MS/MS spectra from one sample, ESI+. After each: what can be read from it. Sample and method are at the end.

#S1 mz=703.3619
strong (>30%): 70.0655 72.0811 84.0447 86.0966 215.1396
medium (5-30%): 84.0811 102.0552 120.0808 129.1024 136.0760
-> By mass alone: 120.0808 C8H10N+, 102.0552 C4H8NO2+, 86.0966 C5H12N+, 84.0811 C5H10N+, 84.0447 C4H6NO+, 72.0811 C4H10N+, 70.0655 C4H8N+. Commonly read as 120.0808 (phenylalanine immonium), 86.0966 (leucine or isoleucine immonium), 84.0811 (lysine or pipecolate immonium), though other structures fit. No formula scored well. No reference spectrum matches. Elutes at 2.4 min.

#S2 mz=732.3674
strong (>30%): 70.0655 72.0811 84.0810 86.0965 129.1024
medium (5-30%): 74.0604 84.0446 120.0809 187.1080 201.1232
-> By mass alone: 120.0809 C8H10N+, 86.0965 C5H12N+, 84.0810 C5H10N+, 84.0446 C4H6NO+, 74.0604 C3H8NO+, 72.0811 C4H10N+, 70.0655 C4H8N+. Commonly read as 120.0809 (phenylalanine immonium), 86.0965 (leucine or isoleucine immonium), 84.0810 (lysine or pipecolate immonium), though other structures fit. No formula scored well. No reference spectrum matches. Elutes at 2.5 min.

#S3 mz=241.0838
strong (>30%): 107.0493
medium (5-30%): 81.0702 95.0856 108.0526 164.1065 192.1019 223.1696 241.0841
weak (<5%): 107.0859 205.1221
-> Best ion formula, uncertain: C13H14NaO3+. Elutes at 2.5 min.
Peak formulas, by exact mass: 81.0702 C6H9+ loss of C7H5NaO3; 95.0856 C7H11+ loss of C6H3NaO3; 107.0493 C7H7O+ loss of C6H7NaO2; 107.0859 C8H11+ loss of C5H3NaO3; 241.0841 C13H14NaO3+ (precursor)

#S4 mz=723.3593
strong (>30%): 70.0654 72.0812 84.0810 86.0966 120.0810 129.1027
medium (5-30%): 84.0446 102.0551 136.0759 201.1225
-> Best ion formula, uncertain: C33H51N6O12+. Elutes at 2.6 min.
Peak formulas, by exact mass: 70.0654 C4H8N+; 72.0812 C4H10N+; 84.0446 C4H6NO+; 84.0810 C5H10N+; 86.0966 C5H12N+; 102.0551 C4H8NO2+; 120.0810 C8H10N+; 129.1027 C6H13N2O+; 136.0759 C8H10NO+

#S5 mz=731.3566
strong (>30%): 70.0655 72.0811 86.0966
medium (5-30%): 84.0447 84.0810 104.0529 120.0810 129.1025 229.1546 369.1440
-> By mass alone: 120.0810 C8H10N+, 86.0966 C5H12N+, 84.0810 C5H10N+, 84.0447 C4H6NO+, 72.0811 C4H10N+, 70.0655 C4H8N+. Commonly read as 120.0810 (phenylalanine immonium), 86.0966 (leucine or isoleucine immonium), 84.0810 (lysine or pipecolate immonium), though other structures fit. Ranked ion formulas (unconfirmed): C29H55N4O17+ (92% of fragment height). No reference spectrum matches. Elutes at 2.7 min.

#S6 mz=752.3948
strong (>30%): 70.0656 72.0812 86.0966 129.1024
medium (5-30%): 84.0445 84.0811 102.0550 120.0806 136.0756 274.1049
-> By mass alone: 120.0806 C8H10N+, 102.0550 C4H8NO2+, 86.0966 C5H12N+, 84.0811 C5H10N+, 84.0445 C4H6NO+, 72.0812 C4H10N+, 70.0656 C4H8N+. Commonly read as 120.0806 (phenylalanine immonium), 86.0966 (leucine or isoleucine immonium), 84.0811 (lysine or pipecolate immonium), though other structures fit. No formula scored well. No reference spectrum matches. Elutes at 2.8 min.

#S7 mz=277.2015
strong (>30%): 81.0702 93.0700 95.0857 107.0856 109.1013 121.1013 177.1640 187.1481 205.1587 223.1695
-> Precursor loses 3 H2O to 223.1695. No formula scored well. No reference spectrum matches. Elutes at 2.8 min.

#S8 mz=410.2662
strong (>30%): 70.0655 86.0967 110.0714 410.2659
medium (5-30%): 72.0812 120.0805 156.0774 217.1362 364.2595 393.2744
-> Precursor loses CH2O2 to 364.2595. By mass alone: 120.0805 C8H10N+, 86.0967 C5H12N+, 72.0812 C4H10N+, 70.0655 C4H8N+. Commonly read as 120.0805 (phenylalanine immonium), 86.0967 (leucine or isoleucine immonium), 70.0655 (proline immonium), though other structures fit. Ranked ion formulas (unconfirmed): C21H36N3O5+ (74% of fragment height). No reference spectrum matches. Elutes at 2.8 min.

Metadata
Species: Mus musculus
Instrument: Q Exactive
Study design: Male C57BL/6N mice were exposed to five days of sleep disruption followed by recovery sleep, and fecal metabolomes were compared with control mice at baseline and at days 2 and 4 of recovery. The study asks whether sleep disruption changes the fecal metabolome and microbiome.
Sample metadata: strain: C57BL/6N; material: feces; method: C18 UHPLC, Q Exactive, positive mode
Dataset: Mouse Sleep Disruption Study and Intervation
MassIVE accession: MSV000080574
